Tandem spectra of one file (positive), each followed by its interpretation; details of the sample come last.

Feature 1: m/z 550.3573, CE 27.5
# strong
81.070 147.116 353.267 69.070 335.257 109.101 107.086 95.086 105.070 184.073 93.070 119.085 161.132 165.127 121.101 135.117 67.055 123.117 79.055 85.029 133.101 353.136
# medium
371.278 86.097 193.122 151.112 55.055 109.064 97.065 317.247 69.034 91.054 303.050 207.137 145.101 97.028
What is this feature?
Formula candidates: C27H52NO10+ (84% of fragment height). Under C27H52NO10+: peaks explained: 371.278 C21H39O5+, 353.267 C21H37O4+, 207.137 C13H19O2+, 193.122 C12H17O2+, 165.127 C11H17O+, 161.132 C12H17+, 151.112 C10H15O+, 147.116 C11H15+, 145.101 C11H13+, 135.117 C10H15+, 133.101 C10H13+, 123.117 C9H15+, 121.101 C9H13+, 119.085 C9H11+, 109.101 C8H13+, 109.064 C7H9O+, 107.086 C8H11+, 105.070 C8H9+, 97.065 C6H9O+, 97.028 C5H5O2+, 95.086 C7H11+, 93.070 C7H9+, 91.054 C7H7+, 85.029 C4H5O2+, 81.070 C6H9+, 79.055 C6H7+, 69.070 C5H9+, 69.034 C4H5O+, 67.055 C5H7+, 55.055 C4H7+.

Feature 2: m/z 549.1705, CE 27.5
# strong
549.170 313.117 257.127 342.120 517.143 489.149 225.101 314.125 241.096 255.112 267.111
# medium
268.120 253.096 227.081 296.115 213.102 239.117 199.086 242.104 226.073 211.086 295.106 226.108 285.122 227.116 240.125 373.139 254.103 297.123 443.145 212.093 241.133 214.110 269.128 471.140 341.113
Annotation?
Precursor loses C2H4O2 to 489.149, C6H8O6 to 373.139.

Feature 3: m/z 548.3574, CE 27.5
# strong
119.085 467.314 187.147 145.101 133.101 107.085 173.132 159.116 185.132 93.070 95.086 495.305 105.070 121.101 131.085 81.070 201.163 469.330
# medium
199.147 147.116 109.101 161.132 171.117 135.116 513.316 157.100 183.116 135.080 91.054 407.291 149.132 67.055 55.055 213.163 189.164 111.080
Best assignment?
Best ion formula, uncertain: C31H50NO7+. Estimated probability 0.88.
Peak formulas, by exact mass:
  469.330: C30H45O4+ loss of CH5NO3
  467.314: C30H43O4+ loss of CH7NO3
  213.163: C16H21+
  201.163: C15H21+
  199.147: C15H19+
  189.164: C14H21+
  187.147: C14H19+
  185.132: C14H17+
  183.116: C14H15+
  173.132: C13H17+
  171.117: C13H15+
  161.132: C12H17+
  159.116: C12H15+
  157.100: C12H13+
  149.132: C11H17+
  147.116: C11H15+
  145.101: C11H13+
  135.116: C10H15+
  135.080: C9H11O+
  133.101: C10H13+
  131.085: C10H11+
  121.101: C9H13+
  119.085: C9H11+
  111.080: C7H11O+
  109.101: C8H13+
  107.085: C8H11+
  105.070: C8H9+
  95.086: C7H11+
  93.070: C7H9+
  91.054: C7H7+
  81.070: C6H9+
  67.055: C5H7+
  55.055: C4H7+

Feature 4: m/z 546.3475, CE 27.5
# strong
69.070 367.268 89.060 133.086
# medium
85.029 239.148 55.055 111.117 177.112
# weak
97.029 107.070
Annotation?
Best ion formula, uncertain: C24H52NO12+. This spectrum alone may not be enough to confirm it. Estimated probability 0.69.
Peak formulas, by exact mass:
  367.268: C18H39O7+
  239.148: C10H23O6+
  177.112: C8H17O4+
  133.086: C6H13O3+
  111.117: C8H15+
  107.070: C4H11O3+
  97.029: C5H5O2+
  89.060: C4H9O2+
  85.029: C4H5O2+
  69.070: C5H9+
  55.055: C4H7+
Ranked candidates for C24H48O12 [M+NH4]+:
  COC(=O)COCCOCCOCCOCCOCCOCCOCCOCCOCCOC(C)C (0.09)
  CCOC(=O)CCOCCOCCOCCOCCOCCOCCOCCOCCOCCOC (0.08)
  CCOCCOCCOCCOCCOCCOCCOCCOCCOCCOCCC(=O)OC (0.05)
  none of these (0.78)

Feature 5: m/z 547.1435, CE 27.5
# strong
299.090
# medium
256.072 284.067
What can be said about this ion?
[M+H]+ of C26H26O13; a weak lead is 6''-O-Malonylwistin, COc1ccc(-c2coc3cc(OC4OC(COC(=O)CC(=O)O)C(O)C(O)C4O)c(OC)cc3c2=O)cc1 or something close to it. Likely class: Isoflavonoids. Estimated probability 0.60.
Peak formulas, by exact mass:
  299.090: C17H15O5+
  284.067: C16H12O5+•
  256.072: C15H12O4+•
Ranked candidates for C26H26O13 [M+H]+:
  6''-O-Malonylwistin, COc1ccc(-c2coc3cc(OC4OC(COC(=O)CC(=O)O)C(O)C(O)C4O)c(OC)cc3c2=O)cc1 (0.60)
  none of these (0.40)

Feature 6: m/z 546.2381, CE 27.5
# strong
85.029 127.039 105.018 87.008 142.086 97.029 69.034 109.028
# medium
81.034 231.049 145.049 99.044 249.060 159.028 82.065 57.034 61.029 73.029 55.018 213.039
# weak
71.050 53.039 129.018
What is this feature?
Best ion formula, uncertain: C21H40NO15+. Estimated probability 0.83.
Peak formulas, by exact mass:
  249.060: C9H13O8+
  231.049: C9H11O7+
  213.039: C9H9O6+
  159.028: C6H7O5+
  145.049: C6H9O4+
  129.018: C5H5O4+
  127.039: C6H7O3+
  109.028: C6H5O2+
  105.018: C3H5O4+
  99.044: C5H7O2+
  97.029: C5H5O2+
  87.008: C3H3O3+
  85.029: C4H5O2+
  81.034: C5H5O+
  73.029: C3H5O2+
  71.050: C4H7O+
  69.034: C4H5O+
  61.029: C2H5O2+
  57.034: C3H5O+
  55.018: C3H3O+
  53.039: C4H5+

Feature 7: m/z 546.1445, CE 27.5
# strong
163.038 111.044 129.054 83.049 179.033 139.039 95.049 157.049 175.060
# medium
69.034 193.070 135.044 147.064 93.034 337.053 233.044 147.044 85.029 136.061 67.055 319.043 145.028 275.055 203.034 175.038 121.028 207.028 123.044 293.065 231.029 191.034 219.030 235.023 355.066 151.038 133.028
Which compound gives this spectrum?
Best ion formula, uncertain: C22H28NO15+. Estimated probability 0.58.
Peak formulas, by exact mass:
  355.066: C15H15O10+
  293.065: C14H13O7+
  275.055: C14H11O6+
  235.023: C11H7O6+
  233.044: C12H9O5+
  231.029: C12H7O5+
  207.028: C10H7O5+
  203.034: C11H7O4+
  193.070: C7H13O6+
  191.034: C10H7O4+
  179.033: C9H7O4+
  175.060: C7H11O5+
  175.038: C10H7O3+
  163.038: C9H7O3+
  157.049: C7H9O4+
  151.038: C8H7O3+
  147.064: C6H11O4+
  147.044: C9H7O2+
  145.028: C9H5O2+
  139.039: C7H7O3+
  135.044: C8H7O2+
  133.028: C8H5O2+
  129.054: C6H9O3+
  123.044: C7H7O2+
  121.028: C7H5O2+
  111.044: C6H7O2+
  95.049: C6H7O+
  93.034: C6H5O+
  85.029: C4H5O2+
  83.049: C5H7O+
  69.034: C4H5O+
  67.055: C5H7+
Ranked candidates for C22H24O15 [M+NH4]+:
  O=C(O)CC(O)(CC(=O)OC1CC(O)(C(=O)O)CC(OC(=O)C=Cc2ccc(O)c(O)c2)C1O)C(=O)O (0.30)
  O=C(O)CC(O)(CC(=O)O)C(=O)OC1CC(O)(C(=O)O)CC(OC(=O)C=Cc2ccc(O)c(O)c2)C1O (0.15)
  none of these (0.55)

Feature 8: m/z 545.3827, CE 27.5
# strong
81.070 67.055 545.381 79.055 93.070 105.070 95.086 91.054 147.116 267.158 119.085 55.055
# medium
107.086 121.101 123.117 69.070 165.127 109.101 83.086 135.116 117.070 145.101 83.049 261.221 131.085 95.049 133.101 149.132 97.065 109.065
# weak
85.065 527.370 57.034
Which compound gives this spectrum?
Best ion formula, uncertain: C33H53O6+.
Peak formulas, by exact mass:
  545.381: C33H53O6+ (precursor)
  267.158: C15H23O4+
  261.221: C18H29O+
  165.127: C11H17O+
  149.132: C11H17+
  147.116: C11H15+
  145.101: C11H13+
  135.116: C10H15+
  133.101: C10H13+
  131.085: C10H11+
  123.117: C9H15+
  121.101: C9H13+
  119.085: C9H11+
  117.070: C9H9+
  109.101: C8H13+
  109.065: C7H9O+
  107.086: C8H11+
  105.070: C8H9+
  97.065: C6H9O+
  95.086: C7H11+
  95.049: C6H7O+
  93.070: C7H9+
  91.054: C7H7+
  85.065: C5H9O+
  83.086: C6H11+
  83.049: C5H7O+
  81.070: C6H9+
  79.055: C6H7+
  69.070: C5H9+
  67.055: C5H7+
  57.034: C3H5O+
  55.055: C4H7+

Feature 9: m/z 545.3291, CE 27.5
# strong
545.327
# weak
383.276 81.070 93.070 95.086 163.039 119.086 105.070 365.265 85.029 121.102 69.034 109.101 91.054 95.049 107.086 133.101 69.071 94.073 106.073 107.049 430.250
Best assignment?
Precursor loses C6H10O5 to 383.276, C6H12O6 to 365.265. Low-mass fragments fit 133.101 C10H13+, 121.102 C9H13+, 119.086 C9H11+, 109.101 C8H13+, 107.086 C8H11+, 107.049 C7H7O+, 105.070 C8H9+, 95.049 C6H7O+, 93.070 C7H9+, 91.054 C7H7+, 85.029 C4H5O2+, 81.070 C6H9+, 69.034 C4H5O+. Often a marker: 91.054 (benzyl or tropylium); isomers are possible. Formula candidates: C26H50NaO10+ (79% of fragment height).

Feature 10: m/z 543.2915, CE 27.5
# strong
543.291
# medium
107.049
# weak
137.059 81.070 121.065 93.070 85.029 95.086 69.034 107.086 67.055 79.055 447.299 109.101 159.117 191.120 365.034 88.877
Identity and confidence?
Best ion formula, uncertain: C29H44NaO8+. Estimated probability 0.61.
Peak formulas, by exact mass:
  543.291: C29H44NaO8+ (precursor)
  159.117: C12H15+
  137.059: C8H9O2+
  121.065: C8H9O+
  109.101: C8H13+
  107.086: C8H11+
  107.049: C7H7O+
  95.086: C7H11+
  93.070: C7H9+
  85.029: C4H5O2+
  81.070: C6H9+
  79.055: C6H7+
  69.034: C4H5O+
  67.055: C5H7+

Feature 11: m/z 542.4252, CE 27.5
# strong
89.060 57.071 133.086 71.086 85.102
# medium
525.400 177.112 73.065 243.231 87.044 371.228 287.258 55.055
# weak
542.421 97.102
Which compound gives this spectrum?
[M+NH4]+ of C27H56O9; a weak lead is CCCCCCCCCCCOCCOCCOCCOCCOCCOCCOCCOCCO or something close to it. Likely class: Organooxygen compounds. Estimated probability 0.60.
Peak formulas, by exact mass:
  542.421: C27H60NO9+ (precursor)
  525.400: C27H57O9+ loss of NH3
  371.228: C16H35O9+
  287.258: C17H35O3+
  243.231: C15H31O2+
  177.112: C8H17O4+
  133.086: C6H13O3+
  97.102: C7H13+
  89.060: C4H9O2+
  87.044: C4H7O2+
  85.102: C6H13+
  73.065: C4H9O+
  71.086: C5H11+
  57.071: C4H9+
  55.055: C4H7+
Ranked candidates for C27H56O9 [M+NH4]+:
  CCCCCCCCCCCOCCOCCOCCOCCOCCOCCOCCOCCO (0.60)
  none of these (0.40)

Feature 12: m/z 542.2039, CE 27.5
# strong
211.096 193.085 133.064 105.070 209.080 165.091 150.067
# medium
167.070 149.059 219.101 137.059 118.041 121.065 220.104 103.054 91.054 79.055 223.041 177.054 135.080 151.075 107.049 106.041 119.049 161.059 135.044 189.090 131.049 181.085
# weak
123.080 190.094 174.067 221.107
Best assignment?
Best ion formula, uncertain: C25H36NO10S+. Estimated probability 0.81.
Peak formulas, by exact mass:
  219.101: C13H15O3+
  211.096: C11H15O4+
  209.080: C11H13O4+
  193.085: C11H13O3+
  189.090: C12H13O2+
  181.085: C10H13O3+
  177.054: C10H9O3+
  167.070: C9H11O3+
  165.091: C10H13O2+
  161.059: C10H9O2+
  151.075: C9H11O2+
  150.067: C9H10O2+•
  149.059: C9H9O2+
  137.059: C8H9O2+
  135.080: C9H11O+
  135.044: C8H7O2+
  133.064: C9H9O+
  131.049: C9H7O+
  123.080: C8H11O+
  121.065: C8H9O+
  119.049: C8H7O+
  118.041: C8H6O+•
  107.049: C7H7O+
  105.070: C8H9+
  103.054: C8H7+
  91.054: C7H7+
  79.055: C6H7+

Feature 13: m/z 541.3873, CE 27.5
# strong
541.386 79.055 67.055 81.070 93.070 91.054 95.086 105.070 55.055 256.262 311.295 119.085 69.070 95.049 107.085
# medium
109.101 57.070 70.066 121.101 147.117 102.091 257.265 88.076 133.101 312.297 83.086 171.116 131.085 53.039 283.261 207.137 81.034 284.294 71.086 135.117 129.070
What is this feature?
Low-mass fragments fit 171.116 C13H15+, 147.117 C11H15+, 135.117 C10H15+, 133.101 C10H13+, 131.085 C10H11+, 129.070 C10H9+, 121.101 C9H13+, 119.085 C9H11+, 109.101 C8H13+, 107.085 C8H11+, 105.070 C8H9+, 102.091 C5H12NO+, 95.086 C7H11+, 95.049 C6H7O+, 93.070 C7H9+, 91.054 C7H7+, 88.076 C4H10NO+, 83.086 C6H11+, 81.070 C6H9+, 81.034 C5H5O+, 79.055 C6H7+, 71.086 C5H11+, 70.066 C4H8N+, 69.070 C5H9+. Often a marker: 91.054 (benzyl or tropylium), 70.066 (proline immonium); isomers are possible.

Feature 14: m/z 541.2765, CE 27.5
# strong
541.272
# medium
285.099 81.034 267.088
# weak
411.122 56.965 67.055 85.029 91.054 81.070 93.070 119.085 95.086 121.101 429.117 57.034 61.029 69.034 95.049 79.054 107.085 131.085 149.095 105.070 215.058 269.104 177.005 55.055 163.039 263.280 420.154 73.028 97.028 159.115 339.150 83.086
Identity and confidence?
Low-mass fragments fit 131.085 C10H11+, 121.101 C9H13+, 119.085 C9H11+, 105.070 C8H9+, 97.028 C5H5O2+, 95.086 C7H11+, 95.049 C6H7O+, 93.070 C7H9+, 91.054 C7H7+, 85.029 C4H5O2+, 83.086 C6H11+, 81.070 C6H9+, 81.034 C5H5O+, 79.054 C6H7+, 73.028 C3H5O2+, 69.034 C4H5O+, 67.055 C5H7+, 61.029 C2H5O2+. Often a marker: 91.054 (benzyl or tropylium); isomers are possible.

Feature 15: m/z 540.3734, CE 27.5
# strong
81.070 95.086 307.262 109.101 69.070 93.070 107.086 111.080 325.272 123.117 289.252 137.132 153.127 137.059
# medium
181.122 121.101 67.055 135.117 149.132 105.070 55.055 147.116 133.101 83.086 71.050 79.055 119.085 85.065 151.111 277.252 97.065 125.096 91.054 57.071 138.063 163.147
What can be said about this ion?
Low-mass fragments fit 153.127 C10H17O+, 151.111 C10H15O+, 149.132 C11H17+, 147.116 C11H15+, 137.132 C10H17+, 135.117 C10H15+, 133.101 C10H13+, 125.096 C8H13O+, 123.117 C9H15+, 121.101 C9H13+, 119.085 C9H11+, 111.080 C7H11O+, 109.101 C8H13+, 107.086 C8H11+, 105.070 C8H9+, 97.065 C6H9O+, 95.086 C7H11+, 93.070 C7H9+, 91.054 C7H7+, 85.065 C5H9O+, 83.086 C6H11+, 81.070 C6H9+, 79.055 C6H7+, 71.050 C4H7O+.

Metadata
Organism listed for the study: Nerium oleander
Instrument: Q Exactive
Title: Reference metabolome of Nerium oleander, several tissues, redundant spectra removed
